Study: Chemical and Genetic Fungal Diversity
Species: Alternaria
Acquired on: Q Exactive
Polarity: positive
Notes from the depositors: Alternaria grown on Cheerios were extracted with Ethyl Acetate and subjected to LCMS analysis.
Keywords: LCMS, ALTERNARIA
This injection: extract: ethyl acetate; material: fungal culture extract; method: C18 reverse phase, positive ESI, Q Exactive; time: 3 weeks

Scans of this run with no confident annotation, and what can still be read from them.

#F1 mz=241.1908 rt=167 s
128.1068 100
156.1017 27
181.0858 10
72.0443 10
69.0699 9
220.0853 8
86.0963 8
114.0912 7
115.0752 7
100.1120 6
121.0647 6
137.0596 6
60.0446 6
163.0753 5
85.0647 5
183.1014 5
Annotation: Tentative composition C13H25N2O2+. Estimated probability 0.68.
Annotated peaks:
  m/z 60.0446 C2H6NO+ loss of C11H19NO
  m/z 69.0699 C5H9+ loss of C8H16N2O2
  m/z 72.0443 C3H6NO+ loss of C10H19NO
  m/z 85.0647 C5H9O+ loss of C8H16N2O
  m/z 86.0963 C5H12N+ loss of C8H13NO2
  m/z 100.1120 C6H14N+ loss of C7H11NO2
  m/z 114.0912 C6H12NO+ loss of C7H13NO
  m/z 115.0752 C6H11O2+ loss of C7H14N2
  m/z 121.0647 C8H9O+ loss of C5H16N2O
  m/z 128.1068 C7H14NO+ loss of C6H11NO
  m/z 156.1017 C8H14NO2+ loss of C5H11N

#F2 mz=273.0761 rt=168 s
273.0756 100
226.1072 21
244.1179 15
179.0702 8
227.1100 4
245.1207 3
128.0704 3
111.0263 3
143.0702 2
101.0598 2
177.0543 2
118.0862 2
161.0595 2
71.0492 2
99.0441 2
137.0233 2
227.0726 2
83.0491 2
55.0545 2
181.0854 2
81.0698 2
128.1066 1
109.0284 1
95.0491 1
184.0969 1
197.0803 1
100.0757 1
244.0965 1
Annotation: Tentative composition C15H13O5+. This scan alone may not settle the call.

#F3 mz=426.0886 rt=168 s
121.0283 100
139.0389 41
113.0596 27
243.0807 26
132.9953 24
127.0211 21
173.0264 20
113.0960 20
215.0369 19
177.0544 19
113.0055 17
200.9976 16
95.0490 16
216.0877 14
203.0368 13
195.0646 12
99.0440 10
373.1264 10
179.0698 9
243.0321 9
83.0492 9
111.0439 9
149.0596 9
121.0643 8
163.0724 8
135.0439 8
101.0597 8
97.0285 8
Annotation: C15H24NO9S2+; most likely C15H20O9S2 as [M+NH4]+. No structure assigned. This scan alone may not settle the call. Estimated probability 0.73.
Annotated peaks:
  m/z 83.0492 C5H7O+
  m/z 95.0490 C6H7O+
  m/z 97.0285 C5H5O2+
  m/z 99.0440 C5H7O2+
  m/z 101.0597 C5H9O2+
  m/z 111.0439 C6H7O2+
  m/z 113.0055 C5H5OS+
  m/z 113.0596 C6H9O2+
  m/z 113.0960 C7H13O+
  m/z 121.0283 C7H5O2+
  m/z 121.0643 C8H9O+
  m/z 127.0211 C6H7OS+
  m/z 132.9953 C4H5O3S+
  m/z 135.0439 C8H7O2+
  m/z 139.0389 C7H7O3+
  m/z 149.0596 C9H9O2+
  m/z 173.0264 C7H9O3S+
  m/z 177.0544 C10H9O3+
  m/z 179.0698 C10H11O3+
  m/z 195.0646 C10H11O4+
  m/z 203.0368 C8H11O4S+
  m/z 215.0369 C9H11O4S+
  m/z 216.0877 C10H18NS2+
  m/z 243.0321 C10H11O5S+ loss of C5H13NO4S

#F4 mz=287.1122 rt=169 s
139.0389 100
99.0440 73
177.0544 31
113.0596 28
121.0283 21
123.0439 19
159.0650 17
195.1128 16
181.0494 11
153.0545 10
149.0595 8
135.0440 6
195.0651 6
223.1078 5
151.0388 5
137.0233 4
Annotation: C13H19O7+; most likely C13H18O7 as [M+H]+. No structure assigned. Estimated probability 0.90.
Annotated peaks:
  m/z 99.0440 C5H7O2+ loss of C8H12O5
  m/z 113.0596 C6H9O2+ loss of C7H10O5
  m/z 121.0283 C7H5O2+ loss of C6H14O5
  m/z 123.0439 C7H7O2+ loss of C6H12O5
  m/z 135.0440 C8H7O2+ loss of C5H12O5
  m/z 137.0233 C7H5O3+ loss of C6H14O4
  m/z 139.0389 C7H7O3+ loss of C6H12O4
  m/z 149.0595 C9H9O2+ loss of C4H10O5
  m/z 151.0388 C8H7O3+ loss of C5H12O4
  m/z 153.0545 C8H9O3+ loss of C5H10O4
  m/z 159.0650 C7H11O4+ loss of C6H8O3
  m/z 177.0544 C10H9O3+ loss of C3H10O4
  m/z 181.0494 C9H9O4+ loss of C4H10O3
  m/z 195.0651 C10H11O4+ loss of C3H8O3

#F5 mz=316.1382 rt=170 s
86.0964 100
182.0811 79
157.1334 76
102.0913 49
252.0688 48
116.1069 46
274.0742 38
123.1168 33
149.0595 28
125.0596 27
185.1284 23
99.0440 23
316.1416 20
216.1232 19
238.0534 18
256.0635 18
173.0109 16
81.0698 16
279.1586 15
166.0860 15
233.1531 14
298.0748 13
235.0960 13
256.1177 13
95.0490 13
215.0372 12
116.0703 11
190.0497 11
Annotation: Composition C14H22NO7+; not identified further. This scan alone may not settle the call. Estimated probability 0.96.
Annotated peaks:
  m/z 81.0698 C6H9+
  m/z 86.0964 C5H12N+
  m/z 95.0490 C6H7O+
  m/z 99.0440 C5H7O2+
  m/z 102.0913 C5H12NO+
  m/z 116.0703 C5H10NO2+
  m/z 116.1069 C6H14NO+
  m/z 123.1168 C9H15+ loss of C5H7NO7
  m/z 125.0596 C7H9O2+ loss of C7H13NO5
  m/z 149.0595 C9H9O2+ loss of C5H13NO5
  m/z 166.0860 C9H12NO2+ loss of C5H10O5
  m/z 182.0811 C9H12NO3+ loss of C5H10O4
  m/z 216.1232 C10H18NO4+ loss of C4H4O3
  m/z 235.0960 C13H15O4+ loss of CH7NO3
  m/z 256.1177 C12H18NO5+ loss of C2H4O2
  m/z 316.1416 C14H22NO7+ precursor

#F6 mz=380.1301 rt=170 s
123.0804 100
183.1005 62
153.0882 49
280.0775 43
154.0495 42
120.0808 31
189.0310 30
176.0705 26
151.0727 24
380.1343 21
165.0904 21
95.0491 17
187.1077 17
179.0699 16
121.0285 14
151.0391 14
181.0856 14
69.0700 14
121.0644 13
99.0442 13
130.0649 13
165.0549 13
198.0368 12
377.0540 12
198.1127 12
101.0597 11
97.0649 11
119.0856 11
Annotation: Small ions: 154.0495 C7H8NO3+, 130.0649 C9H8N+, 123.0804 C8H11O+, 121.0644 C8H9O+, 120.0808 C8H10N+, 119.0856 C9H11+, 101.0597 C5H9O2+, 99.0442 C5H7O2+, 97.0649 C6H9O+, 95.0491 C6H7O+, 69.0700 C5H9+. Commonly read as 120.0808 (phenylalanine immonium), though other structures fit. No formula scored well. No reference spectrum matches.

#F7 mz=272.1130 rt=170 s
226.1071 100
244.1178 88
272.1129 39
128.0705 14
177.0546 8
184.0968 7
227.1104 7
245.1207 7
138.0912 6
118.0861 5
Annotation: C12H18NO6+; most likely C12H17NO6 as [M+H]+. No structure assigned. This scan alone may not settle the call. Estimated probability 0.76.
Annotated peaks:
  m/z 118.0861 C5H12NO2+ loss of C7H6O4
  m/z 128.0705 C6H10NO2+ loss of C6H8O4
  m/z 138.0912 C8H12NO+ loss of C4H6O5
  m/z 177.0546 C10H9O3+ loss of C2H9NO3
  m/z 184.0968 C9H14NO3+ loss of C3H4O3
  m/z 226.1071 C11H16NO4+ loss of CH2O2
  m/z 244.1178 C11H18NO5+ loss of CO
  m/z 272.1129 C12H18NO6+ precursor

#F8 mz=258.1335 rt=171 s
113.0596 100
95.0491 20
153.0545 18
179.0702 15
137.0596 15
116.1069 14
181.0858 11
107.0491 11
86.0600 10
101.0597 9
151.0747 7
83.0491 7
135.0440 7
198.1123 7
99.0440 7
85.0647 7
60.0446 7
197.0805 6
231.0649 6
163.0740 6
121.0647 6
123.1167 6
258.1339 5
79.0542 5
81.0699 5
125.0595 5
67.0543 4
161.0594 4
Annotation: Tentative composition C12H20NO5+. Estimated probability 0.58.
Annotated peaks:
  m/z 60.0446 C2H6NO+ loss of C10H14O4
  m/z 67.0543 C5H7+ loss of C7H13NO5
  m/z 79.0542 C6H7+ loss of C6H13NO5
  m/z 81.0699 C6H9+ loss of C6H11NO5
  m/z 83.0491 C5H7O+ loss of C7H13NO4
  m/z 85.0647 C5H9O+ loss of C7H11NO4
  m/z 86.0600 C4H8NO+ loss of C8H12O4
  m/z 95.0491 C6H7O+ loss of C6H13NO4
  m/z 99.0440 C5H7O2+ loss of C7H13NO3
  m/z 101.0597 C5H9O2+ loss of C7H11NO3
  m/z 107.0491 C7H7O+ loss of C5H13NO4
  m/z 113.0596 C6H9O2+ loss of C6H11NO3
  m/z 116.1069 C6H14NO+ loss of C6H6O4
  m/z 121.0647 C8H9O+ loss of C4H11NO4
  m/z 123.1167 C9H15+ loss of C3H5NO5
  m/z 125.0595 C7H9O2+ loss of C5H11NO3
  m/z 135.0440 C8H7O2+ loss of C4H13NO3
  m/z 137.0596 C8H9O2+ loss of C4H11NO3
  m/z 151.0747 C9H11O2+ loss of C3H9NO3
  m/z 153.0545 C8H9O3+ loss of C4H11NO2
  m/z 161.0594 C10H9O2+ loss of C2H11NO3
  m/z 179.0702 C10H11O3+ loss of C2H9NO2
  m/z 181.0858 C10H13O3+ loss of C2H7NO2
  m/z 197.0805 C10H13O4+ loss of C2H7NO
  m/z 198.1123 C10H16NO3+ loss of C2H4O2
  m/z 258.1339 C12H20NO5+ precursor
